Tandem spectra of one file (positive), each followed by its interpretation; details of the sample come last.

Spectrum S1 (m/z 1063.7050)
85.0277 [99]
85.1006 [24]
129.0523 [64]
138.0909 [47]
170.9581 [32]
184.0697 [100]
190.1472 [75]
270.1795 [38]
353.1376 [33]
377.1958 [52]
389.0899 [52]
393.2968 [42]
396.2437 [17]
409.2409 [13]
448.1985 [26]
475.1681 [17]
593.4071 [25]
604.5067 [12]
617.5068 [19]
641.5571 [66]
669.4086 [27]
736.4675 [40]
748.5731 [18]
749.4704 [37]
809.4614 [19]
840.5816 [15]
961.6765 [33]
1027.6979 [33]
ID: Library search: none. No confident formula. By mass alone: 138.0909 C8H12NO+, 85.1006 C6H13+, 85.0277 C4H5O2+. Eluted at 810 s.

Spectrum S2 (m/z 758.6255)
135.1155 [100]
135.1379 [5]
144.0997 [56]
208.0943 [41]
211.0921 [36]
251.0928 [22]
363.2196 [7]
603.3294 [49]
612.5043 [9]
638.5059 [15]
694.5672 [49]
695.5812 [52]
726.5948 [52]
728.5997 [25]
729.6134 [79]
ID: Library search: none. No confident formula. Losses from the precursor: CH4O to 726.5948. By mass alone: 135.1155 C10H15+. Eluted at 810 s.

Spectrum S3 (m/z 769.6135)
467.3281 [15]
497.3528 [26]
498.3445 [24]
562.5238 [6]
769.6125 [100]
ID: Best ion formula, uncertain: C43H86NaO9+. This ion alone may not settle the call. Eluted at 811 s.

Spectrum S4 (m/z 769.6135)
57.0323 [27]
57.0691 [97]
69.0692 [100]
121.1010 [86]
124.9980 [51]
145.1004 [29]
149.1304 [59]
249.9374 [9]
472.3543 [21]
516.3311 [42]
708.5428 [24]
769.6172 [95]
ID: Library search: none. No confident formula. By mass alone: 145.1004 C11H13+, 121.1010 C9H13+, 69.0692 C5H9+, 57.0691 C4H9+, 57.0323 C3H5O+. Eluted at 811 s.

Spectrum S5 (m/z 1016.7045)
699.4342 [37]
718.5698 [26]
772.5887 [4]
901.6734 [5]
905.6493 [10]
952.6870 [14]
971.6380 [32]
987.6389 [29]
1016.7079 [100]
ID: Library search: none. No confident formula. Losses from the precursor: C2H7N to 971.6380, CH2O2 + H2O to 952.6870. Eluted at 811 s.

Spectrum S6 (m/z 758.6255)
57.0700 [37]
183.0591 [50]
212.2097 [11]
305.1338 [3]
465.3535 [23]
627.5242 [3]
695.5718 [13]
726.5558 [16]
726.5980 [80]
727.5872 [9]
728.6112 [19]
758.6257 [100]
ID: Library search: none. No confident formula. Losses from the precursor: CH2O to 728.6112, CH4O to 726.5980. By mass alone: 57.0700 C4H9+. Eluted at 811 s.

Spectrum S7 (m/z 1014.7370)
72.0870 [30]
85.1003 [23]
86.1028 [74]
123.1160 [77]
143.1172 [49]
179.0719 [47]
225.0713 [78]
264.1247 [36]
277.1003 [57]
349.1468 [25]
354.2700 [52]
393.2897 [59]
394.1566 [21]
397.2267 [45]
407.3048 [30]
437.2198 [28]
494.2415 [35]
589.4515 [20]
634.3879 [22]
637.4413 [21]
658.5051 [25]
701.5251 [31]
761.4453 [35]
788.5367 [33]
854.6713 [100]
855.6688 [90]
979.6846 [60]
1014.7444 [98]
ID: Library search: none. No confident formula. By mass alone: 123.1160 C9H15+, 85.1003 C6H13+. Eluted at 812 s.

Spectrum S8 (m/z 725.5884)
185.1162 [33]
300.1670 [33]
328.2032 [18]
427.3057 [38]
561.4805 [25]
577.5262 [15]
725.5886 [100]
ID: Best ion formula, uncertain: C41H82NaO8+. This ion alone may not settle the call. (p = 0.71). Eluted at 812 s.
Peak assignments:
- m/z 725.5886 C41H82NaO8+ (precursor)
- m/z 561.4805 C34H66NaO4+
- m/z 185.1162 C10H17O3+

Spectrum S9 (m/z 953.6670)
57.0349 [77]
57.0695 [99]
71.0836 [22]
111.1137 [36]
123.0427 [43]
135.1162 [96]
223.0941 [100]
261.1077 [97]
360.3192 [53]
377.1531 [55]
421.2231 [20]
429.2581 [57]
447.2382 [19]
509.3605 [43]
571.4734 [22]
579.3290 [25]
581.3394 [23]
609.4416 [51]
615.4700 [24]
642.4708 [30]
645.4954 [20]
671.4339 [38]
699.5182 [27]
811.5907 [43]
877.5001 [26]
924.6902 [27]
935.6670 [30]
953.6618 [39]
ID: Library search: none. No confident formula. By mass alone: 135.1162 C10H15+, 57.0695 C4H9+. Eluted at 813 s.

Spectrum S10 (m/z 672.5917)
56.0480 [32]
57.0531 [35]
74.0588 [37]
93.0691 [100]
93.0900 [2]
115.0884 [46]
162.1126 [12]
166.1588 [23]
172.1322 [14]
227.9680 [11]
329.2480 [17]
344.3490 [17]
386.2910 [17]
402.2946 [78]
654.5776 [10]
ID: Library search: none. No confident formula. Losses from the precursor: H2O to 654.5776. By mass alone: 166.1588 C11H20N+, 162.1126 C7H16NO3+, 93.0691 C7H9+, 74.0588 C3H8NO+. Eluted at 813 s.

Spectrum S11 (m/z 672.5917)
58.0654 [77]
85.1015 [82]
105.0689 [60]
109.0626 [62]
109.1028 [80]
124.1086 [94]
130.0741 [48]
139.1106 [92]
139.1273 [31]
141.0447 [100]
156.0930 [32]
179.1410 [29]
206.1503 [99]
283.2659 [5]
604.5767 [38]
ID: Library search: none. No confident formula. By mass alone: 105.0689 C8H9+, 85.1015 C6H13+, 58.0654 C3H8N+. Eluted at 813 s.

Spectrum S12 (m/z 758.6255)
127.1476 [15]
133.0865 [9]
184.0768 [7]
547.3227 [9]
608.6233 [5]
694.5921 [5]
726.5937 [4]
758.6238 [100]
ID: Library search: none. No confident formula. Losses from the precursor: CH4O to 726.5937. By mass alone: 127.1476 C9H19+. Eluted at 814 s.

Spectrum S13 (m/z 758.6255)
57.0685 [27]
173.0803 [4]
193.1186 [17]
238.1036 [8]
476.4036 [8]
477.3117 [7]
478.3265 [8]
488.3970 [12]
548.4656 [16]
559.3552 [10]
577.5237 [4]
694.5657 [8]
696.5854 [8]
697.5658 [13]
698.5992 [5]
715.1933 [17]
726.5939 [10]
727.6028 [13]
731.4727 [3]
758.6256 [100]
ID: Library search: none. No confident formula. Losses from the precursor: CH4O to 726.5939, C2H4O2 to 698.5992. Eluted at 814 s.

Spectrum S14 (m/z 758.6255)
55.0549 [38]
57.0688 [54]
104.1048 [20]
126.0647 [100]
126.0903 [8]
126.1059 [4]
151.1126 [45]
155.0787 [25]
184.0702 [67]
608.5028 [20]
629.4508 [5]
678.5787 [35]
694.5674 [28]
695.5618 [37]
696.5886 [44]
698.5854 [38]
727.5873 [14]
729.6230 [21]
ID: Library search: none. No confident formula. By mass alone: 126.0647 C5H8N3O+, 57.0688 C4H9+. Eluted at 814 s.

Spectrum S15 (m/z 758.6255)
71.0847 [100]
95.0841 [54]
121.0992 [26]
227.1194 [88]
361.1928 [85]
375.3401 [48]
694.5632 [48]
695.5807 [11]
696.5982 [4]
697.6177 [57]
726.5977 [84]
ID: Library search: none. No confident formula. Losses from the precursor: CH4O to 726.5977. By mass alone: 71.0847 C5H11+. Eluted at 815 s.

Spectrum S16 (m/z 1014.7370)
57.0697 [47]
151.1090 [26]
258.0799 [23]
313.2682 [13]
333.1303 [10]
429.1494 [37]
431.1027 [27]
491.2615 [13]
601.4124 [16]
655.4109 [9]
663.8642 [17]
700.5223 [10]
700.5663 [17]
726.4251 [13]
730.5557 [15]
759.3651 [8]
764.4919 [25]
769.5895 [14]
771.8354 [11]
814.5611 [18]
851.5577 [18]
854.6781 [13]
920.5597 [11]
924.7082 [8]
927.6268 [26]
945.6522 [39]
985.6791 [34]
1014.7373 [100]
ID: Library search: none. No confident formula. By mass alone: 57.0697 C4H9+. Eluted at 815 s.

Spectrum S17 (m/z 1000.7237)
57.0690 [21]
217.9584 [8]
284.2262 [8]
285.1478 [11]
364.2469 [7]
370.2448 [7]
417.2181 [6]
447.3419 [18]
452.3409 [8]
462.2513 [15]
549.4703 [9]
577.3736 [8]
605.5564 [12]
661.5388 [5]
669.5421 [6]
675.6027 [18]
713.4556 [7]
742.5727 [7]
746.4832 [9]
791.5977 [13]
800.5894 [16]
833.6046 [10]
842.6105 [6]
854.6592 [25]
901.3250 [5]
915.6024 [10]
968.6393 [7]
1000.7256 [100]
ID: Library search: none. No confident formula. Losses from the precursor: C6H10O4 to 854.6592. By mass alone: 57.0690 C4H9+. Eluted at 816 s.

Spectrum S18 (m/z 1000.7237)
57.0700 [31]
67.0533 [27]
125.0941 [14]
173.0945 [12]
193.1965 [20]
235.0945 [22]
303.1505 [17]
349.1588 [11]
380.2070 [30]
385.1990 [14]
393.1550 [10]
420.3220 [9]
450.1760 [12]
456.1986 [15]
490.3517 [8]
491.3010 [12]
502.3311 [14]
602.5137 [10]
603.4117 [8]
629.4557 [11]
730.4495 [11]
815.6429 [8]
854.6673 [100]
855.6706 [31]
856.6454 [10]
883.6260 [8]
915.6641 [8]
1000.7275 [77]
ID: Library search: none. No confident formula. By mass alone: 67.0533 C5H7+, 57.0700 C4H9+. Eluted at 816 s.

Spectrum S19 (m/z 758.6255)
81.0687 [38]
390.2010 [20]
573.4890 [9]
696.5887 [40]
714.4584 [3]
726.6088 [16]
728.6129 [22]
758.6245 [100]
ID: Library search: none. No confident formula. Losses from the precursor: CH2O to 728.6129. By mass alone: 81.0687 C6H9+. Eluted at 816 s.

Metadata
Sample origin: Tunicata
MS platform: 6545 Q-TOF LC/MS
Preparation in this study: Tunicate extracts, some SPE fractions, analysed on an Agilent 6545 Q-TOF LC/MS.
Material: tunicate
Method: Agilent 6545 Q-TOF LC/MS
Title: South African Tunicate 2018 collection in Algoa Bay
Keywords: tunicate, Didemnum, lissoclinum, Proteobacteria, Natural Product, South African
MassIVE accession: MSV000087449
